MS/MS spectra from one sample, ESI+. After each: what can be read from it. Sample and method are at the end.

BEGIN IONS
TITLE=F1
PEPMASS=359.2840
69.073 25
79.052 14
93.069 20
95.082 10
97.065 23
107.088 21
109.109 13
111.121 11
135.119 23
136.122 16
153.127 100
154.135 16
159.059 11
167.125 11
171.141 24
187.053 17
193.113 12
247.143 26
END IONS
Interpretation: Tentative composition C20H39O5+. This scan alone may not settle the call. Much of the strong signal is not assigned to this ion. RT 297 s.

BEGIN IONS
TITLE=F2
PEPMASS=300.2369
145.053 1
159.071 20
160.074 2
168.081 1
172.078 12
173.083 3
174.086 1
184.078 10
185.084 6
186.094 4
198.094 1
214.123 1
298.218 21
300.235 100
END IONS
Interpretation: Ion formula C20H30NO+; adduct and structure open. RT 305 s.

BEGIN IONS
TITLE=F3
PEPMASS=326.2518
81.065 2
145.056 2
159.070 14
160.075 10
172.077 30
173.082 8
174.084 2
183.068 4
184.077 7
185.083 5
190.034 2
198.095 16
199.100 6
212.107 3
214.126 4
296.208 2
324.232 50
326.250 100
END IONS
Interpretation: C22H32NO+; most likely C22H31NO as [M+H]+. No structure assigned. RT 307 s.

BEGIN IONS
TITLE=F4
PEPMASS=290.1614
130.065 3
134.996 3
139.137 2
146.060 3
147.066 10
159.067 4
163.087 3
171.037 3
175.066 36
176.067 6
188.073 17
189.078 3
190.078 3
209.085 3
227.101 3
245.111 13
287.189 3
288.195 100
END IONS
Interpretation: Tentative composition C14H20N5O2+. Much of the strong signal is not assigned to this ion. RT 317 s.

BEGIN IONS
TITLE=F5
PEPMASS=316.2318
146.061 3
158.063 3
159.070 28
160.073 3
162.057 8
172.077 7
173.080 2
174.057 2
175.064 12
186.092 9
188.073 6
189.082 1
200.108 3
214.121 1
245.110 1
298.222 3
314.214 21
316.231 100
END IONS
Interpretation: C20H30NO2+; most likely C20H29NO2 as [M+H]+. No structure assigned. RT 305 s.

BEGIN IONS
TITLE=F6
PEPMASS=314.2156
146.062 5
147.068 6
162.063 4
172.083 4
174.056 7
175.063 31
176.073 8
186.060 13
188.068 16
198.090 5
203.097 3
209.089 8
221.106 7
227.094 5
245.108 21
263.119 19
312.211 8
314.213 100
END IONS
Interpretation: Tentative composition C20H28NO2+. This scan alone may not settle the call. RT 311 s.

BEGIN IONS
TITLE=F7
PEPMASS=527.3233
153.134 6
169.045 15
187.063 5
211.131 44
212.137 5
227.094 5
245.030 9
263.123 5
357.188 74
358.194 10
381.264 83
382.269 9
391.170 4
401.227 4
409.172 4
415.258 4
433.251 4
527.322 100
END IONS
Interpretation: Likely Rha-C10-C10, CCCCCCCC(CC(=O)O)OC(=O)CC(CCCCCCC)OC1OC(C)C(O)C(O)C1O or a close isomer (C26H48O9, [M+Na]+). RT 315 s.
Assigned peaks: 527.322: C26H48NaO9+ precursor; 263.123: C13H20NaO4+
Structure candidates for C26H48O9 [M+Na]+, most likely first: Rha-C10-C10, CCCCCCCC(CC(=O)O)OC(=O)CC(CCCCCCC)OC1OC(C)C(O)C(O)C1O 0.77; something else 0.23

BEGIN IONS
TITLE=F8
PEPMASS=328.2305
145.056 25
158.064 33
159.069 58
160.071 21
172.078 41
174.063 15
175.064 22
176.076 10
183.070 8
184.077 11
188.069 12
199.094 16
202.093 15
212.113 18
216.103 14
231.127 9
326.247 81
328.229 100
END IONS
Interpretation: Tentative composition C21H30NO2+. This scan alone may not settle the call. Much of the strong signal is not assigned to this ion. RT 301 s.

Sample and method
Source: Pseudomonas aeruginosa
MS platform: microTOF LC
Run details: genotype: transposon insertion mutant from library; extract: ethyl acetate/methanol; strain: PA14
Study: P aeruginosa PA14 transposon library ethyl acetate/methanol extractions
Tags: proteomics
